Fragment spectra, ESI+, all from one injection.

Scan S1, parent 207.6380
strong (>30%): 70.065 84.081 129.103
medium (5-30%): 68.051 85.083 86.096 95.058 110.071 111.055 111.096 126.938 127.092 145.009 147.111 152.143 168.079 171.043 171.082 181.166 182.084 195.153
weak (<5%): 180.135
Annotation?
Not annotated. Elutes at 115 s.

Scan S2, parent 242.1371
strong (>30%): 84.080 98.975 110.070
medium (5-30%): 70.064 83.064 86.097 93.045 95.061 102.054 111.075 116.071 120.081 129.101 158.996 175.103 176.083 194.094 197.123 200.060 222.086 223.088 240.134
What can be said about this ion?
Fragments with one fitting formula: 116.071 C5H10NO2+, 102.054 C4H8NO2+, 95.061 C5H7N2+, 84.080 C5H10N+, 70.064 C4H8N+. Elutes at 116 s.

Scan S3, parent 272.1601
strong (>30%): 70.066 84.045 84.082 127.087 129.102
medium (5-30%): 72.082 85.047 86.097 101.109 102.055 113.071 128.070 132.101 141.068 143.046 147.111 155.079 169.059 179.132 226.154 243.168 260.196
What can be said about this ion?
Tentative composition C12H22N3O4+. Estimated probability 0.50. Elutes at 116 s.
Assigned peaks: 226.154 = C11H20N3O2+ loss of CH2O2; 169.059 = C7H9N2O3+ loss of C5H13NO; 147.111 = C6H15N2O2+ loss of C6H7NO2; 132.101 = C6H14NO2+ loss of C6H8N2O2; 129.102 = C6H13N2O+ loss of C6H9NO3; 128.070 = C6H10NO2+ loss of C6H12N2O2; 127.087 = C6H11N2O+ loss of C6H11NO3; 113.071 = C5H9N2O+ loss of C7H13NO3; 102.055 = C4H8NO2+ loss of C8H14N2O2; 86.097 = C5H12N+ loss of C7H10N2O4; 84.082 = C5H10N+ loss of C7H12N2O4; 70.066 = C4H8N+

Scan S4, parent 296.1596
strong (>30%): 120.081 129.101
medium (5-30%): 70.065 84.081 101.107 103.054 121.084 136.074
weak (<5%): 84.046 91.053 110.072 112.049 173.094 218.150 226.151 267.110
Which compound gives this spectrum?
Tentative composition C14H22N3O4+. This scan alone may not settle the call. Estimated probability 0.60. Elutes at 117 s.
Assigned peaks: 136.074 = C8H10NO+ loss of C6H12N2O3; 129.101 = C6H13N2O+ loss of C8H9NO3; 120.081 = C8H10N+ loss of C6H12N2O4; 103.054 = C8H7+ loss of C6H15N3O4; 101.107 = C5H13N2+ loss of C9H9NO4; 84.081 = C5H10N+; 70.065 = C4H8N+

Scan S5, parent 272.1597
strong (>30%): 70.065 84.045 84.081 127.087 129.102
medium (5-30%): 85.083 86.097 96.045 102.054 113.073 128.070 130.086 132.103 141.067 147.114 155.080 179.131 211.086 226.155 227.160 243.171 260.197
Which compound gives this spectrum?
Tentative composition C12H22N3O4+. Estimated probability 0.50. Elutes at 117 s.
Assigned peaks: 226.155 = C11H20N3O2+ loss of CH2O2; 155.080 = C7H11N2O2+ loss of C5H11NO2; 130.086 = C6H12NO2+ loss of C6H10N2O2; 129.102 = C6H13N2O+ loss of C6H9NO3; 128.070 = C6H10NO2+ loss of C6H12N2O2; 127.087 = C6H11N2O+ loss of C6H11NO3; 102.054 = C4H8NO2+ loss of C8H14N2O2; 96.045 = C5H6NO+ loss of C7H16N2O3; 86.097 = C5H12N+ loss of C7H10N2O4; 84.081 = C5H10N+ loss of C7H12N2O4; 84.045 = C4H6NO+ loss of C8H16N2O3; 70.065 = C4H8N+

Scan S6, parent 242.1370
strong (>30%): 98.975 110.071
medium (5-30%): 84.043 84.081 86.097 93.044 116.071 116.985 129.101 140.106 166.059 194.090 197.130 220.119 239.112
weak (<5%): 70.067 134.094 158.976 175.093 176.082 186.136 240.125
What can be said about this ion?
Fragments with one fitting formula: 116.071 C5H10NO2+, 86.097 C5H12N+, 84.081 C5H10N+. Elutes at 118 s.

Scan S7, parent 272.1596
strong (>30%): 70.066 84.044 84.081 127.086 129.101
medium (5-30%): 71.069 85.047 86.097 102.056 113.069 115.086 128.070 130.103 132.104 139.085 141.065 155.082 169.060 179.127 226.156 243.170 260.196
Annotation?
Tentative composition C12H22N3O4+. Estimated probability 0.50. Elutes at 118 s.
Assigned peaks: 226.156 = C11H20N3O2+ loss of CH2O2; 179.127 = C8H19O4+ loss of C4H3N3; 169.060 = C7H9N2O3+ loss of C5H13NO; 155.082 = C7H11N2O2+ loss of C5H11NO2; 141.065 = C6H9N2O2+ loss of C6H13NO2; 139.085 = C7H11N2O+ loss of C5H11NO3; 129.101 = C6H13N2O+ loss of C6H9NO3; 128.070 = C6H10NO2+ loss of C6H12N2O2; 127.086 = C6H11N2O+ loss of C6H11NO3; 115.086 = C5H11N2O+ loss of C7H11NO3; 113.069 = C5H9N2O+ loss of C7H13NO3; 102.056 = C4H8NO2+ loss of C8H14N2O2; 86.097 = C5H12N+ loss of C7H10N2O4; 84.081 = C5H10N+ loss of C7H12N2O4; 84.044 = C4H6NO+ loss of C8H16N2O3; 70.066 = C4H8N+

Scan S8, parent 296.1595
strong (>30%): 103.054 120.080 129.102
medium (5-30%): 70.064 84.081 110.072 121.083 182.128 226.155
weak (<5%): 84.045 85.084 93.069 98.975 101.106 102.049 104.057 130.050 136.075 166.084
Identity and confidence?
Ranked ion formulas (unconfirmed): C14H22N3O4+ 0.41. Fragments with one fitting formula: 120.080 C8H10N+, 103.054 C8H7+, 84.081 C5H10N+, 70.064 C4H8N+. Elutes at 119 s.

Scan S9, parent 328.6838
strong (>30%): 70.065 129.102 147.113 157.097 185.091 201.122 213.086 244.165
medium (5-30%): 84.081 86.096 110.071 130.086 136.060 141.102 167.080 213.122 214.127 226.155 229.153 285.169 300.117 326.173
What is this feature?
Fragments with one fitting formula: 86.096 C5H12N+, 84.081 C5H10N+, 70.065 C4H8N+. Elutes at 119 s.

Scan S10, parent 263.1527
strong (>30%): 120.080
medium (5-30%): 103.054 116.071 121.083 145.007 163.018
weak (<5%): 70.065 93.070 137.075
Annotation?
Ranked ion formulas (unconfirmed): C18H19N2+ 0.21. Fragments with one fitting formula: 120.080 C8H10N+, 116.071 C5H10NO2+, 103.054 C8H7+. Elutes at 119 s.

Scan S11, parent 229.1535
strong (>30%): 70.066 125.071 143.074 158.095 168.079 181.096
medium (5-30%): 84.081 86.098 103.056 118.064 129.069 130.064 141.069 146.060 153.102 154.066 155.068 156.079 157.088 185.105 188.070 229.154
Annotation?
Ion C11H21N2O3+, likely [M+H]+ of C11H20N2O3; structure open. Likely class: Carboxylic acids and derivatives. This scan alone may not settle the call. Estimated probability 0.75. Elutes at 121 s.
Assigned peaks: 229.154 = C11H21N2O3+ precursor; 181.096 = C9H13N2O2+ loss of C2H8O; 158.095 = C11H12N+ loss of H9NO3; 157.088 = C11H11N+•; 153.102 = C8H13N2O+ loss of C3H8O2; 130.064 = C9H8N+ loss of C2H13NO3; 129.069 = C10H9+ loss of CH12N2O3; 125.071 = C6H9N2O+ loss of C5H12O2; 118.064 = C8H8N+ loss of C3H13NO3; 84.081 = C5H10N+ loss of C6H11NO3; 70.066 = C4H8N+ loss of C7H13NO3

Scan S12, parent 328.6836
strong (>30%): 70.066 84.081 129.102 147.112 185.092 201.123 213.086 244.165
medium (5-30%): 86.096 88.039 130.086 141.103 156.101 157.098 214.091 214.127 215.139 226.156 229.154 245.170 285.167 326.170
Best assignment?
Fragments with one fitting formula: 88.039 C3H6NO2+, 86.096 C5H12N+, 84.081 C5H10N+, 70.066 C4H8N+. Elutes at 122 s.

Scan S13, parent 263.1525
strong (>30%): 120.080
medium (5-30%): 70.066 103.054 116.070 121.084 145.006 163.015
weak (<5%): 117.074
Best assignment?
Ranked ion formulas (unconfirmed): C18H19N2+ 0.78. The first would be C18H18N2 as [M+H]+. If C18H19N2+: fragment formulas: 120.080 C8H10N+, 103.054 C8H7+, 70.066 C4H8N+. Elutes at 122 s.

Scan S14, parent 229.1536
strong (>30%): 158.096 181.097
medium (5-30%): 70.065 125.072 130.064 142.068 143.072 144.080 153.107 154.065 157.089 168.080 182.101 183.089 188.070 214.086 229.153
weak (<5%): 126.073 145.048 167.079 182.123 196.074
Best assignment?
Ion C11H21N2O3+, likely [M+H]+ of C11H20N2O3; structure open. Likely class: Carboxylic acids and derivatives. This scan alone may not settle the call. Estimated probability 0.91. Elutes at 122 s.
Assigned peaks: 229.153 = C11H21N2O3+ precursor; 181.097 = C9H13N2O2+ loss of C2H8O; 158.096 = C11H12N+ loss of H9NO3; 144.080 = C10H10N+ loss of CH11NO3; 143.072 = C10H9N+•; 130.064 = C9H8N+ loss of C2H13NO3; 125.072 = C6H9N2O+ loss of C5H12O2; 70.065 = C4H8N+ loss of C7H13NO3

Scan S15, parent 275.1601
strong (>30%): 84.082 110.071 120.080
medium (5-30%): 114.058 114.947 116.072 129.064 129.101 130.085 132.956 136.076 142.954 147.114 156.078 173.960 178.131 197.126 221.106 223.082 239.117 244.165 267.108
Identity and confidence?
Fragments with one fitting formula: 84.082 C5H10N+. Elutes at 123 s.

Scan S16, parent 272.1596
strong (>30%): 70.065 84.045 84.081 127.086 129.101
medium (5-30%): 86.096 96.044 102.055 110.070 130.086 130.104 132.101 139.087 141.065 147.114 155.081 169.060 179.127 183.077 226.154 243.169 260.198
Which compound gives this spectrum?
Tentative composition C12H22N3O4+. Estimated probability 0.50. Elutes at 123 s.
Assigned peaks: 226.154 = C11H20N3O2+ loss of CH2O2; 183.077 = C8H11N2O3+ loss of C4H11NO; 179.127 = C8H19O4+ loss of C4H3N3; 169.060 = C7H9N2O3+ loss of C5H13NO; 155.081 = C7H11N2O2+ loss of C5H11NO2; 141.065 = C6H9N2O2+ loss of C6H13NO2; 132.101 = C6H14NO2+ loss of C6H8N2O2; 130.086 = C6H12NO2+ loss of C6H10N2O2; 129.101 = C6H13N2O+ loss of C6H9NO3; 127.086 = C6H11N2O+ loss of C6H11NO3; 110.070 = C5H8N3+ loss of C7H14O4; 102.055 = C4H8NO2+ loss of C8H14N2O2; 96.044 = C5H6NO+ loss of C7H16N2O3; 86.096 = C5H12N+ loss of C7H10N2O4; 84.081 = C5H10N+ loss of C7H12N2O4; 84.045 = C4H6NO+ loss of C8H16N2O3; 70.065 = C4H8N+

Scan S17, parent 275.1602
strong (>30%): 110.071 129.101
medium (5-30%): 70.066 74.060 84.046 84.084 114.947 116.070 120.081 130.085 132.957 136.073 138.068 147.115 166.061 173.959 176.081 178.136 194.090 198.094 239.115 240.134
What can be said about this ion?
Fragments with one fitting formula: 116.070 C5H10NO2+, 74.060 C3H8NO+, 70.066 C4H8N+. Elutes at 124 s.

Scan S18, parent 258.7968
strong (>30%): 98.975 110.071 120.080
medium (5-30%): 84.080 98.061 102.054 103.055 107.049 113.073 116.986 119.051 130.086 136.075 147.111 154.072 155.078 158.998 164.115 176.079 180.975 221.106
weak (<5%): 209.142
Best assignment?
Unknown. Elutes at 124 s.

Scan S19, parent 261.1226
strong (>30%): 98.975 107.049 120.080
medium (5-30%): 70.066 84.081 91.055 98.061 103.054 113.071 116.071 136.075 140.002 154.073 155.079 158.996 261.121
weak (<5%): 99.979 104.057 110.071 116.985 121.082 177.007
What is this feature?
Likely cyclo(tyrosyl-prolyl), O=C1NC(Cc2ccc(O)cc2)C(=O)N2CCCC12 or a close isomer (C14H16N2O3, [M+H]+). Likely class: Carboxylic acids and derivatives. Estimated probability 0.84. Elutes at 124 s.
Ranked candidates for C14H16N2O3 [M+H]+: cyclo(tyrosyl-prolyl), O=C1NC(Cc2ccc(O)cc2)C(=O)N2CCCC12 0.84; O=C1NC2CCCN(C2=O)C1Cc1ccc(O)cc1 0.05; other 0.11
Assigned peaks: 261.121 = C14H17N2O3+ precursor; 154.073 = C7H10N2O2+•; 136.075 = C8H10NO+ loss of C6H7NO2; 120.080 = C8H10N+ loss of C6H7NO3; 116.071 = C5H10NO2+ loss of C9H7NO; 113.071 = C5H9N2O+ loss of C9H8O2; 107.049 = C7H7O+ loss of C7H10N2O2; 103.054 = C8H7+ loss of C6H10N2O3; 91.055 = C7H7+ loss of C7H10N2O3; 84.081 = C5H10N+ loss of C9H7NO3

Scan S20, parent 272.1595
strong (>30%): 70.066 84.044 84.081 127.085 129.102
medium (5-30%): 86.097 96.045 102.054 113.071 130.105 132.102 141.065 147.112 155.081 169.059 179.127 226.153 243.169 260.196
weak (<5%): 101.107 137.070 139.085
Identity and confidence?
Tentative composition C12H22N3O4+. Estimated probability 0.50. Elutes at 125 s.
Assigned peaks: 226.153 = C11H20N3O2+ loss of CH2O2; 179.127 = C8H19O4+ loss of C4H3N3; 169.059 = C7H9N2O3+ loss of C5H13NO; 155.081 = C7H11N2O2+ loss of C5H11NO2; 147.112 = C6H15N2O2+ loss of C6H7NO2; 141.065 = C6H9N2O2+ loss of C6H13NO2; 139.085 = C7H11N2O+ loss of C5H11NO3; 137.070 = C7H9N2O+ loss of C5H13NO3; 132.102 = C6H14NO2+ loss of C6H8N2O2; 129.102 = C6H13N2O+ loss of C6H9NO3; 127.085 = C6H11N2O+ loss of C6H11NO3; 113.071 = C5H9N2O+ loss of C7H13NO3; 102.054 = C4H8NO2+ loss of C8H14N2O2; 101.107 = C5H13N2+ loss of C7H9NO4; 96.045 = C5H6NO+ loss of C7H16N2O3; 86.097 = C5H12N+ loss of C7H10N2O4; 84.081 = C5H10N+ loss of C7H12N2O4; 84.044 = C4H6NO+ loss of C8H16N2O3; 70.066 = C4H8N+

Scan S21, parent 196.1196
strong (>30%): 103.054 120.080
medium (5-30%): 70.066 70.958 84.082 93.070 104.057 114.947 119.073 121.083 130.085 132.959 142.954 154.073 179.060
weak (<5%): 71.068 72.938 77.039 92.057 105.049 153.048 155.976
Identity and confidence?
Fragments with one fitting formula: 120.080 C8H10N+. Elutes at 125 s.

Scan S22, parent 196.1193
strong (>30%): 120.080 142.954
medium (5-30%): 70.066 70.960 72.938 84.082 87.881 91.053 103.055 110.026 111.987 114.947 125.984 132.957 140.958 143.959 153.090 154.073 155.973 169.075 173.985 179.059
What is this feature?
Losses from the precursor: C3H6 to 154.073. Fragments with one fitting formula: 120.080 C8H10N+. Elutes at 127 s.

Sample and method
Source: Pseudomonas aeruginosa
MS platform: impact
Study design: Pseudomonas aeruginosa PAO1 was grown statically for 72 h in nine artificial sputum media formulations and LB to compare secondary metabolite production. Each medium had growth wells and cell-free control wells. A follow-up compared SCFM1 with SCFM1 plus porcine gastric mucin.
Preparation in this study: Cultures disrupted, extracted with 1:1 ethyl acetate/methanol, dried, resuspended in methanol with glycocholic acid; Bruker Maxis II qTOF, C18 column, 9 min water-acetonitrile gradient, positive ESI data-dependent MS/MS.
Setting: static 24-well plate, 37 C
Time: 72 h
Porcine gastric mucin % w/v: 1
Strain: PAO1
Medium: Cordwell artificial sputum medium
Study: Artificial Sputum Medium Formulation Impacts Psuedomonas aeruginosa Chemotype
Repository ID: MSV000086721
